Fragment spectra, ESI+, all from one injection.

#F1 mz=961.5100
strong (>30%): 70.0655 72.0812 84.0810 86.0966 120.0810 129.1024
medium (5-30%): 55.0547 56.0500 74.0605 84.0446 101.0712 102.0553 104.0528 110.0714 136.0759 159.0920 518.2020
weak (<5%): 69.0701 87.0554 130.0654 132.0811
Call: Best ion formula, uncertain: C43H69N12O13+. This spectrum alone may not be enough to confirm it. Estimated probability 0.62. Elutes at 289 s.
Assigned peaks: 55.0547 C4H7+; 56.0500 C3H6N+; 69.0701 C5H9+; 70.0655 C4H8N+; 72.0812 C4H10N+; 74.0605 C3H8NO+; 84.0446 C4H6NO+; 84.0810 C5H10N+; 86.0966 C5H12N+; 87.0554 C3H7N2O+; 101.0712 C4H9N2O+; 102.0553 C4H8NO2+; 110.0714 C5H8N3+; 120.0810 C8H10N+; 130.0654 C9H8N+; 132.0811 C9H10N+; 136.0759 C8H10NO+; 159.0920 C10H11N2+

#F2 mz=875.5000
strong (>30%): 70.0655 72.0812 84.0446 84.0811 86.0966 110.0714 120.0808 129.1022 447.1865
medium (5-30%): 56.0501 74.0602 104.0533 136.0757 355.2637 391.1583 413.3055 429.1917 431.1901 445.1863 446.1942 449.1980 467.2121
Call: Small ions: 136.0757 C8H10NO+, 120.0808 C8H10N+, 110.0714 C5H8N3+, 86.0966 C5H12N+, 84.0811 C5H10N+, 84.0446 C4H6NO+, 74.0602 C3H8NO+, 72.0812 C4H10N+, 70.0655 C4H8N+, 56.0501 C3H6N+. Often a marker: 136.0757 (tyrosine immonium), 120.0808 (phenylalanine immonium), 110.0714 (histidine immonium); isomers are possible. No formula scored well. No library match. Elutes at 305 s.

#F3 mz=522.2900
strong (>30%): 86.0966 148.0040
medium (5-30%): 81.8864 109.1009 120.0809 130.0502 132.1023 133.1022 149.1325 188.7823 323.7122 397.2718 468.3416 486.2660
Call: Small ions: 149.1325 C11H17+, 132.1023 C6H14NO2+, 130.0502 C5H8NO3+, 120.0809 C8H10N+, 109.1009 C8H13+, 86.0966 C5H12N+. Often a marker: 86.0966 (leucine or isoleucine immonium); isomers are possible. No formula scored well. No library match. Elutes at 310 s.

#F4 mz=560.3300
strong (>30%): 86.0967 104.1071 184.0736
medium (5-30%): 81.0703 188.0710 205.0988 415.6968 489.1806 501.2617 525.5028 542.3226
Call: Best ion formula, uncertain: C26H52NNaO8P+. Another ion of the same compound would help confirm this. Estimated probability 0.63. Elutes at 310 s.
Assigned peaks: 81.0703 C6H9+; 86.0967 C5H12N+; 104.1071 C5H14NO+; 188.0710 C11H10NO2+; 542.3226 C26H50NNaO7P+

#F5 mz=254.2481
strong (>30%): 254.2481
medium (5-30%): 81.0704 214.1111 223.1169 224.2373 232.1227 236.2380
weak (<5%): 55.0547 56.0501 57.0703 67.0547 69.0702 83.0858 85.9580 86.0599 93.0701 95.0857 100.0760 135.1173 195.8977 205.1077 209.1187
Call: Ion formula C16H32NO+; adduct and structure open. Estimated probability 0.99. Elutes at 310 s.
Assigned peaks: 55.0547 C4H7+; 56.0501 C3H6N+; 57.0703 C4H9+; 67.0547 C5H7+; 69.0702 C5H9+; 81.0704 C6H9+; 83.0858 C6H11+; 86.0599 C4H8NO+; 93.0701 C7H9+; 95.0857 C7H11+; 100.0760 C5H10NO+; 135.1173 C10H15+; 224.2373 C15H30N+; 236.2380 C16H30N+; 254.2481 precursor

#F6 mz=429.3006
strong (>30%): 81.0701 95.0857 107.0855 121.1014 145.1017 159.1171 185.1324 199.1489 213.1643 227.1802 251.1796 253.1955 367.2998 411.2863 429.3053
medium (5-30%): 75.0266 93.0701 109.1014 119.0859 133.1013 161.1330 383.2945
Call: Mass differences fit CH2O2 to 383.2945. Small ions: 161.1330 C12H17+, 159.1171 C12H15+, 145.1017 C11H13+, 133.1013 C10H13+, 121.1014 C9H13+, 119.0859 C9H11+, 109.1014 C8H13+, 107.0855 C8H11+, 95.0857 C7H11+, 93.0701 C7H9+, 81.0701 C6H9+. No formula scored well. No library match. Elutes at 314 s.

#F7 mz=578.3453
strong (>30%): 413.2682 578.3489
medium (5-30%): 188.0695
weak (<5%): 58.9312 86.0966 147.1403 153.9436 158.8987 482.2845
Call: Ion formula C33H49NNaO6+; adduct and structure open. This scan alone may not settle the call. Elutes at 318 s.

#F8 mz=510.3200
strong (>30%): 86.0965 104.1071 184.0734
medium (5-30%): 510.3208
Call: Tentatively the lipid LPC 16:1;O (C24H48NO8P, [M+H]+). Estimated probability 0.94. Elutes at 324 s.
Assigned peaks: 86.0965 C5H12N+; 104.1071 C5H14NO+; 184.0734 C5H15NO4P+; 510.3208 precursor

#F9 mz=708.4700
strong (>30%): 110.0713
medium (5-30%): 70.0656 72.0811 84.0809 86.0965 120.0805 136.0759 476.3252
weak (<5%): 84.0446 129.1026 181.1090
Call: Small ions: 136.0759 C8H10NO+, 120.0805 C8H10N+, 110.0713 C5H8N3+, 86.0965 C5H12N+, 84.0809 C5H10N+, 72.0811 C4H10N+, 70.0656 C4H8N+. Often a marker: 110.0713 (histidine immonium), 86.0965 (leucine or isoleucine immonium); isomers are possible. No formula scored well. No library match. Elutes at 327 s.

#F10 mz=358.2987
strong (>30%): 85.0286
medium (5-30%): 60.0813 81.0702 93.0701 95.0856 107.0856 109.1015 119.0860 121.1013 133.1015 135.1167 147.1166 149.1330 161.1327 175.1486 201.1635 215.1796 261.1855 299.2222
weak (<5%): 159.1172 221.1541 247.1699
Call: Small ions: 149.1330 C11H17+, 147.1166 C11H15+, 135.1167 C10H15+, 133.1015 C10H13+, 121.1013 C9H13+, 119.0860 C9H11+, 109.1015 C8H13+, 107.0856 C8H11+, 95.0856 C7H11+, 93.0701 C7H9+, 85.0286 C4H5O2+, 81.0702 C6H9+, 60.0813 C3H10N+. Often a marker: 85.0286 (the acylcarnitine marker); isomers are possible. No formula scored well. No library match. Elutes at 328 s.

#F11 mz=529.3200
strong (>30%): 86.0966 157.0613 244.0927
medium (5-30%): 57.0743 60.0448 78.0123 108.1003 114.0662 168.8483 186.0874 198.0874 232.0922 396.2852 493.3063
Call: Small ions: 157.0613 C6H9N2O3+, 114.0662 C4H8N3O+, 86.0966 C5H12N+, 60.0448 C2H6NO+. Often a marker: 86.0966 (leucine or isoleucine immonium); isomers are possible. No formula scored well. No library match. Elutes at 329 s.

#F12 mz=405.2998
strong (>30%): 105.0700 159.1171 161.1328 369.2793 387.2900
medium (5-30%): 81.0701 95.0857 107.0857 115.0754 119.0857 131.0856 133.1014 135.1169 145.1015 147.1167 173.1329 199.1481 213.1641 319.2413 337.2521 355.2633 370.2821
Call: [M+H]+ of C25H40O4; probably COC(=O)CCC(C)C1CCC2C3CC(=O)C4CC(O)CCC4(C)C3CCC12C or a near isomer. Estimated probability 0.84. Elutes at 331 s.
Assigned peaks: 81.0701 C6H9+; 95.0857 C7H11+; 105.0700 C8H9+; 107.0857 C8H11+; 115.0754 C6H11O2+; 119.0857 C9H11+; 131.0856 C10H11+; 133.1014 C10H13+; 135.1169 C10H15+; 145.1015 C11H13+; 147.1167 C11H15+; 159.1171 C12H15+; 161.1328 C12H17+; 173.1329 C13H17+; 199.1481 C15H19+; 213.1641 C16H21+; 319.2413 C24H31+; 337.2521 C24H33O+; 355.2633 C24H35O2+; 369.2793 C25H37O2+; 387.2900 C25H39O3+
Chance of each structure for C25H40O4 [M+H]+: COC(=O)CCC(C)C1CCC2C3C(=O)CC4CC(O)CCC4(C)C3CCC12C, p=24%; COC(=O)CCC(C)C1CCC2C3CC(=O)C4CC(O)CCC4(C)C3CCC12C, p=8%; something else, p=68%

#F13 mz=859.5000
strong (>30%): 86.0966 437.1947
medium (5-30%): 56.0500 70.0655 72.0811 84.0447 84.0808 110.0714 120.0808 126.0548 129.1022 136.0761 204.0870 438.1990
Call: Small ions: 136.0761 C8H10NO+, 120.0808 C8H10N+, 110.0714 C5H8N3+, 86.0966 C5H12N+, 84.0808 C5H10N+, 84.0447 C4H6NO+, 72.0811 C4H10N+, 70.0655 C4H8N+, 56.0500 C3H6N+. Often a marker: 120.0808 (phenylalanine immonium), 86.0966 (leucine or isoleucine immonium), 84.0808 (lysine or pipecolate immonium); isomers are possible. No formula scored well. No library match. Elutes at 331 s.

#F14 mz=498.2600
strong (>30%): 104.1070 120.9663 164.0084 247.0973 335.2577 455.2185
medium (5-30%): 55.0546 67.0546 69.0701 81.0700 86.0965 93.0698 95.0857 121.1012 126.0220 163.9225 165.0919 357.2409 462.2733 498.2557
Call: Ion formula C23H42NNaO7P+; adduct and structure open. Estimated probability 0.99. Elutes at 335 s.
Assigned peaks: 55.0546 C4H7+; 67.0546 C5H7+; 69.0701 C5H9+; 81.0700 C6H9+; 86.0965 C5H12N+; 93.0698 C7H9+; 95.0857 C7H11+; 104.1070 C5H14NO+; 121.1012 C9H13+; 164.0084 C2H8NNaO4P+; 165.0919 C10H13O2+; 247.0973 C14H15O4+; 335.2577 C21H35O3+; 455.2185 C21H37NaO7P+; 498.2557 precursor

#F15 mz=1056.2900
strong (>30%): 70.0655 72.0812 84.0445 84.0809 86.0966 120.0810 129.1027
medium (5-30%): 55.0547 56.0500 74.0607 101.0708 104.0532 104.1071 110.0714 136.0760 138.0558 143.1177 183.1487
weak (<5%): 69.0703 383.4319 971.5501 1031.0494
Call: Small ions: 138.0558 C7H8NO2+, 136.0760 C8H10NO+, 120.0810 C8H10N+, 110.0714 C5H8N3+, 104.1071 C5H14NO+, 101.0708 C4H9N2O+, 86.0966 C5H12N+, 84.0809 C5H10N+, 84.0445 C4H6NO+, 74.0607 C3H8NO+, 72.0812 C4H10N+, 70.0655 C4H8N+, 56.0500 C3H6N+, 55.0547 C4H7+. Often a marker: 136.0760 (tyrosine immonium), 120.0810 (phenylalanine immonium), 104.1071 (choline); isomers are possible. No formula scored well. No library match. Elutes at 337 s.

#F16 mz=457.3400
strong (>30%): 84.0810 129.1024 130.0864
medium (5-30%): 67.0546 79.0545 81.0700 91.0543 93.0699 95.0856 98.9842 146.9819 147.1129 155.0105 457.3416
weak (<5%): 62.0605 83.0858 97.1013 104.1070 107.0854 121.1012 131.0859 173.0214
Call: Tentatively the lipid FA 22:6 amide of lysine (C28H44N2O3, [M+H]+). Estimated probability 0.52. Elutes at 345 s.
Assigned peaks: 62.0605 C2H8NO+; 67.0546 C5H7+; 79.0545 C6H7+; 81.0700 C6H9+; 83.0858 C6H11+; 84.0810 C5H10N+; 91.0543 C7H7+; 93.0699 C7H9+; 95.0856 C7H11+; 97.1013 C7H13+; 104.1070 C5H14NO+; 107.0854 C8H11+; 121.1012 C9H13+; 130.0864 C6H12NO2+; 131.0859 C10H11+; 147.1129 C6H15N2O2+; 457.3416 precursor

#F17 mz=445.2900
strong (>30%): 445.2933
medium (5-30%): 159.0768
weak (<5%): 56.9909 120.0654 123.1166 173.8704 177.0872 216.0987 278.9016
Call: Small ions: 159.0768 C6H11N2O3+, 123.1166 C9H15+, 120.0654 C4H10NO3+. Tentative formulas, best first: C22H41N2O7+ (75% of fragment height). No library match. Elutes at 351 s.

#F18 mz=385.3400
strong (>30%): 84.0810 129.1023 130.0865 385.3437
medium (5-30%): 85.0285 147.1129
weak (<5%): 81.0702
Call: [M+H]+ of C22H44N2O3; probably Lys-C16:0, CCCCCCCCCCCCCCCC(=O)NC(CCCCN)C(=O)O or a near isomer. Estimated probability 0.76. Elutes at 351 s.
Assigned peaks: 81.0702 C6H9+; 84.0810 C5H10N+; 85.0285 C4H5O2+; 130.0865 C6H12NO2+; 147.1129 C6H15N2O2+; 385.3437 precursor
Chance of each structure for C22H44N2O3 [M+H]+: Lys-C16:0, CCCCCCCCCCCCCCCC(=O)NC(CCCCN)C(=O)O, p=76%; 2-amino-6-(hexadecanoylamino)hexanoic acid, CCCCCCCCCCCCCCCC(=O)NCCCCC(N)C(=O)O, p=4%; something else, p=20%

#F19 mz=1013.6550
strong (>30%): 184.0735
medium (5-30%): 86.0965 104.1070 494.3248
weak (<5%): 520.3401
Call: Probably LPC 16:0, C24H50NO7P, as [2M+Na]+. Another ion of the same compound would help confirm this. Estimated probability 0.77. Elutes at 355 s.
Assigned peaks: 86.0965 C5H12N+; 104.1070 C5H14NO+

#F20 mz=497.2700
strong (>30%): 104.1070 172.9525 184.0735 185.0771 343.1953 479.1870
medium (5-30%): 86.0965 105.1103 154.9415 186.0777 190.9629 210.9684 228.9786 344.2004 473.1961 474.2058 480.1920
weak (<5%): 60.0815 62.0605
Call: Small ions: 104.1070 C5H14NO+, 86.0965 C5H12N+. Often a marker: 104.1070 (choline); isomers are possible. No formula scored well. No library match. Elutes at 360 s.

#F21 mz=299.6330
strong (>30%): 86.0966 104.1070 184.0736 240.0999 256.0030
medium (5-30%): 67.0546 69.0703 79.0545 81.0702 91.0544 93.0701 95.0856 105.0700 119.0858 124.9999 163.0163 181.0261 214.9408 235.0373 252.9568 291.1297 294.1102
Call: Small ions: 95.0856 C7H11+, 93.0701 C7H9+, 91.0544 C7H7+, 86.0966 C5H12N+, 81.0702 C6H9+, 79.0545 C6H7+, 69.0703 C5H9+, 67.0546 C5H7+. Often a marker: 91.0544 (benzyl or tropylium); isomers are possible. No formula scored well. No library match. Elutes at 363 s.

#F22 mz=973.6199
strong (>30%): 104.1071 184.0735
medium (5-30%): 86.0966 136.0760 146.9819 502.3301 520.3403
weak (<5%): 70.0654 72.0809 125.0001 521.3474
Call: Small ions: 136.0760 C8H10NO+, 104.1071 C5H14NO+, 86.0966 C5H12N+. Often a marker: 104.1071 (choline); isomers are possible. No formula scored well. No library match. Elutes at 370 s.

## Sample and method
Species: Mus musculus
MS platform: Q Exactive
Run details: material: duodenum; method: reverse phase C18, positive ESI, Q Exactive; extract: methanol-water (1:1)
Dataset: ABX 3D Mouse Plates 1-16
Accession: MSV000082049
